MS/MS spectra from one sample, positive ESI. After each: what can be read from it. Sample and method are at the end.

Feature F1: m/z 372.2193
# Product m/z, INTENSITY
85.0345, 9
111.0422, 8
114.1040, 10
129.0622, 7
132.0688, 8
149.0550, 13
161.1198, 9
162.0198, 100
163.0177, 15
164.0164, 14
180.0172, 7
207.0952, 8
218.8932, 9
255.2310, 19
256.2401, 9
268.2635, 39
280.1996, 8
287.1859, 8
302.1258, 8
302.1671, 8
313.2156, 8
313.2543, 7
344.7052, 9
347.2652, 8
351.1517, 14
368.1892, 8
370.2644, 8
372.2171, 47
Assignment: Ion formula probably C20H31NNaO4+. Another ion of the same compound would help confirm this. Elutes at 5.6 min.

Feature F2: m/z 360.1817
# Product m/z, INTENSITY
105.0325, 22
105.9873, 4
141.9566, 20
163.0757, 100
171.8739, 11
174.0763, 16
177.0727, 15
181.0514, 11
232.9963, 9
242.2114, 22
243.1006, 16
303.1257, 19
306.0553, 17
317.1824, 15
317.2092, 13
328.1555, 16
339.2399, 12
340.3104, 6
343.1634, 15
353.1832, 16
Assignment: Ranked ion formulas (unconfirmed): C20H26NO5+, score 0.13. Elutes at 6.3 min.

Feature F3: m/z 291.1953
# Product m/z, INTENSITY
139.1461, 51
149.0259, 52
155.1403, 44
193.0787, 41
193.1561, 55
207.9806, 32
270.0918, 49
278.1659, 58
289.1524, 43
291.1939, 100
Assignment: Ion formula probably C16H28NaO3+. Another ion of the same compound would help confirm this. Some main peaks are unassigned, so the spectrum may be mixed. Elutes at 6.1 min.

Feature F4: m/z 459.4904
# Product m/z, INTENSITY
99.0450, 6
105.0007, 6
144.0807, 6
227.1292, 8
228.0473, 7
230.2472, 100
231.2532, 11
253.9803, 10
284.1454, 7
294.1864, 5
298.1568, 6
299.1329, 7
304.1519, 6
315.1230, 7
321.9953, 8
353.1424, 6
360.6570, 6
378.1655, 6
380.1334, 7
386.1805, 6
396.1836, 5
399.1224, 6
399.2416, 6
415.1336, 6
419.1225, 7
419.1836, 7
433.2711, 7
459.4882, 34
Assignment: Ion formula probably C28H63N2O2+. This scan alone may not settle the call. Elutes at 5.0 min.
Peak assignments: 230.2472 = C14H32NO+; 459.4882 = precursor

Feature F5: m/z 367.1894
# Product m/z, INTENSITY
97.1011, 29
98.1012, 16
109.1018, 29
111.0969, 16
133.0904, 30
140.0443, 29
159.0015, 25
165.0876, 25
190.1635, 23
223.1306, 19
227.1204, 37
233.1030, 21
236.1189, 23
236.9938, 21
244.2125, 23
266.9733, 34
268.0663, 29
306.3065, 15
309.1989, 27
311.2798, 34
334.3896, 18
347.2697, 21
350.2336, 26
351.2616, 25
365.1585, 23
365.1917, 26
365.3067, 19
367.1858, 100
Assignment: By mass alone: 140.0443 C5H6N3O2+, 109.1018 C8H13+, 97.1011 C7H13+. Elutes at 5.6 min.

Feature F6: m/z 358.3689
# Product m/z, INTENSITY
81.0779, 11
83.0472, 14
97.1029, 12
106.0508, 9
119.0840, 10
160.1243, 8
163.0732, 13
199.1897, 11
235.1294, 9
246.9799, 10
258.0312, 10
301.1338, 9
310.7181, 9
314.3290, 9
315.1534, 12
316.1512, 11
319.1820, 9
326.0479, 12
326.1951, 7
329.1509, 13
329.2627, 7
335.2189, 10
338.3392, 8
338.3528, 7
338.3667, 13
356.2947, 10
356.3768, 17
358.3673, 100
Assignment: Ion formula probably C22H48NO2+. This scan alone may not settle the call. Some main peaks are unassigned, so the spectrum may be mixed. Elutes at 6.4 min.

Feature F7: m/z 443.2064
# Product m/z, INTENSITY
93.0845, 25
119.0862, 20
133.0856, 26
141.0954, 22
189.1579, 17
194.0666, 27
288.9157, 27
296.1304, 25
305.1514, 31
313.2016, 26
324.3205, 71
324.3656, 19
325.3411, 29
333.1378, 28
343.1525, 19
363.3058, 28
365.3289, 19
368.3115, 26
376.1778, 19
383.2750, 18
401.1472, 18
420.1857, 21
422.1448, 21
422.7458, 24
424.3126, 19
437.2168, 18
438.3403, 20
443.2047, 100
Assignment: By mass alone: 119.0862 C9H11+. Elutes at 6.1 min.

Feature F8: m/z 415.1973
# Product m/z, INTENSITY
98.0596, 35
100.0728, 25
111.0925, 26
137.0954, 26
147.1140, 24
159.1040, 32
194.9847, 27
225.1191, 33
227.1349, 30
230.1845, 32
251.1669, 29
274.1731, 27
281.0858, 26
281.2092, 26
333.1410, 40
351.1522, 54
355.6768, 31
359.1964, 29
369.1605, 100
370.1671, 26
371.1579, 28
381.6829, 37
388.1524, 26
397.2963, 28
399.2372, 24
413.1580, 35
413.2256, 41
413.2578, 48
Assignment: Neutral losses: C2H8NO4P to 274.1731. By mass alone: 111.0925 C6H11N2+. Elutes at 5.0 min.

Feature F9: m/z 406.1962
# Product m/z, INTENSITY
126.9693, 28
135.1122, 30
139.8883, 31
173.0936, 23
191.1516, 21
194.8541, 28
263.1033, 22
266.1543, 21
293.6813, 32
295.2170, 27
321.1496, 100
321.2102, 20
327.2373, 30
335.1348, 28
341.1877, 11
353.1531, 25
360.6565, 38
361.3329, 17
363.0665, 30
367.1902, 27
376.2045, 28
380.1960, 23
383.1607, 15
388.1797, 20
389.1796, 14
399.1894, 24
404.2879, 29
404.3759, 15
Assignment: Ion formula probably C24H25FN3O2+. Some main peaks are unassigned, so the spectrum may be mixed. Elutes at 5.7 min.

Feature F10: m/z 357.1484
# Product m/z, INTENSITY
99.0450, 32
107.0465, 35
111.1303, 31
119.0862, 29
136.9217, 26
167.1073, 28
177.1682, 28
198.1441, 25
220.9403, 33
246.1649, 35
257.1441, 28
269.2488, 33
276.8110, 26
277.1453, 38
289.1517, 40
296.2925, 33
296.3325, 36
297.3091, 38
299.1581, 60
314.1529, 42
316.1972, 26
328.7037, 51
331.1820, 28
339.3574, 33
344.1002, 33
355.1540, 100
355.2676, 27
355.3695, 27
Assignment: By mass alone: 119.0862 C9H11+, 99.0450 C5H7O2+. Elutes at 5.9 min.

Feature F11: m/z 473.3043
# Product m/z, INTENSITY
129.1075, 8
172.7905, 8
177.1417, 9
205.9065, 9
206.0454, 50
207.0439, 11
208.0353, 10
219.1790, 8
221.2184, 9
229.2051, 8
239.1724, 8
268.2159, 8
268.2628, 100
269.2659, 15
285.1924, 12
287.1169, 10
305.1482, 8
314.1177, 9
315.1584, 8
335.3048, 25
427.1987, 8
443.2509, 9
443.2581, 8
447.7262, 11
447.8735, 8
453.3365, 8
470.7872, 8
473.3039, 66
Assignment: [M+Na]+ of C22H46N2O5S; a weak lead is CCCCCCCCCCCCCC(=O)NCCC[N+](C)(C)CC(O)CS(=O)(=O)[O-] or something close to it. Another ion of the same compound would help confirm this. Elutes at 5.3 min.
Peak assignments: 177.1417 = C8H21N2S+; 219.1790 = C12H27OS+; 239.1724 = C11H24N2NaO2+; 268.2628 = C17H34NO+; 305.1482 = C11H26N2NaO4S+; 315.1584 = C14H28NaO4S+; 473.3039 = precursor

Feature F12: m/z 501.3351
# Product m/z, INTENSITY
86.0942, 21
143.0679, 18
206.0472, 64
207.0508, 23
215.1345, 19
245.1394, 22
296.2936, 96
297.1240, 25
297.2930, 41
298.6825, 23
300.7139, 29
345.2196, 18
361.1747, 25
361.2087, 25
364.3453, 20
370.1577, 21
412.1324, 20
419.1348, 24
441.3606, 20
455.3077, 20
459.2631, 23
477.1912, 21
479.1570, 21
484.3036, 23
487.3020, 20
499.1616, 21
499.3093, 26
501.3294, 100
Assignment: Ion formula probably C24H50N2NaO5S+. Another ion of the same compound would help confirm this. Elutes at 5.8 min.

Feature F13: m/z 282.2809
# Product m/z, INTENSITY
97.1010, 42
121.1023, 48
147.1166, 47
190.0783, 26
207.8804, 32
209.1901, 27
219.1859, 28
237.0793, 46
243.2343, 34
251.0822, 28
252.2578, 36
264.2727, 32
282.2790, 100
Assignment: Ion formula probably C18H36NO+. Elutes at 5.5 min.

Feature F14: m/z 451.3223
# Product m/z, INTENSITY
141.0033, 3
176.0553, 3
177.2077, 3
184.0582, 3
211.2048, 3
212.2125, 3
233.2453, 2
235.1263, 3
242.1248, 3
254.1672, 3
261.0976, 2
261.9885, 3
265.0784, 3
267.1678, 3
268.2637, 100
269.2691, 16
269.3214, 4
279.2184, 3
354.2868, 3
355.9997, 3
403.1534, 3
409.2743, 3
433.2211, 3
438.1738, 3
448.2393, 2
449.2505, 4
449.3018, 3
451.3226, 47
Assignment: [M+H]+ of C22H46N2O5S; a weak lead is CCCCCCCCCCCCCC(=O)NCCC[N+](C)(C)CC(O)CS(=O)(=O)[O-] or something close to it. Elutes at 5.3 min.
Ranked candidates for C22H46N2O5S [M+H]+: CCCCCCCCCCCCCC(=O)NCCC[N+](C)(C)CC(O)CS(=O)(=O)[O-] 61%; not listed 39%
Peak assignments: 268.2637 = C17H34NO+; 269.3214 = C19H41+; 451.3226 = precursor

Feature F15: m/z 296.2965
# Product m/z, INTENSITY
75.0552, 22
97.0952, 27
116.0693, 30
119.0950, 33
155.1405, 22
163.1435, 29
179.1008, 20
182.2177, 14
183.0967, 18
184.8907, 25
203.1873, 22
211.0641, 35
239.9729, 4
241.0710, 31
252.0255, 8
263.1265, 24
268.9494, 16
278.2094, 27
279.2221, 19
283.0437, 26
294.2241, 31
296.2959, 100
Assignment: By mass alone: 75.0552 C2H7N2O+. Elutes at 5.9 min.

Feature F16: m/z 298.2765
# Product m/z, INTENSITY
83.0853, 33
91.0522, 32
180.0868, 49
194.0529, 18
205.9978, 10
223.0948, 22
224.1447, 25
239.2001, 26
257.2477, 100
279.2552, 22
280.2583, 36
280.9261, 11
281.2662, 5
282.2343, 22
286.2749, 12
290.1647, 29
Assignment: Ion formula C18H36NO2+; adduct and structure open. Elutes at 4.9 min.

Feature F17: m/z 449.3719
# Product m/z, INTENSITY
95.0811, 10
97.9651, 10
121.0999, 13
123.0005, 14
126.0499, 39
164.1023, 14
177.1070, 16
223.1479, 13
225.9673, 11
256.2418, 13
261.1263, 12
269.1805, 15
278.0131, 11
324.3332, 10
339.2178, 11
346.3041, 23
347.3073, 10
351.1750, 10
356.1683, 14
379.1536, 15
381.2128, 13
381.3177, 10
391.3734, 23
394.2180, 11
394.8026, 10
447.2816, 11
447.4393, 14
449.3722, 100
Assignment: Ion formula probably C25H50N2NaO3+. Another ion of the same compound would help confirm this. Some main peaks are unassigned, so the spectrum may be mixed. Elutes at 6.4 min.

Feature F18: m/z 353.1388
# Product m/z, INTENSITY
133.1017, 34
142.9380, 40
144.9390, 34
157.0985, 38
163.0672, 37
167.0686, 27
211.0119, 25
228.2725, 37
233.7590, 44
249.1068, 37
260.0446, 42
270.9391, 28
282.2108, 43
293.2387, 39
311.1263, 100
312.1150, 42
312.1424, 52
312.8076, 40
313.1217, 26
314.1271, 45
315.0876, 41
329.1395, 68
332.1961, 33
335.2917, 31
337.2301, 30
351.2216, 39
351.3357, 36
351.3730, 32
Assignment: Neutral losses: C2H2O to 311.1263. By mass alone: 133.1017 C10H13+. Elutes at 5.4 min.

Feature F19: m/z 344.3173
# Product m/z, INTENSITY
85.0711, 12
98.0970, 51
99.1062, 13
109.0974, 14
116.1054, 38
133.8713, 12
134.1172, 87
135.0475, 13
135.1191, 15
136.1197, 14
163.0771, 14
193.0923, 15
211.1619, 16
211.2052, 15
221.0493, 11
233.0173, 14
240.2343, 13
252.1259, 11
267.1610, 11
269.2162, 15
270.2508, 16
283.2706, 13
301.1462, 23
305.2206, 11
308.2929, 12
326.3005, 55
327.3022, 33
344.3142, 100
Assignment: Ion formula probably C20H42NO3+. Some main peaks are unassigned, so the spectrum may be mixed. Elutes at 6.5 min.

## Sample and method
Organism or sample type: Homo sapiens
Instrument: maXis
This injection: method: C18 reverse phase, ESI positive, maXis; material: hand skin swab; clinical group: healthy; extract: ethanol-water (1:1)
Dataset: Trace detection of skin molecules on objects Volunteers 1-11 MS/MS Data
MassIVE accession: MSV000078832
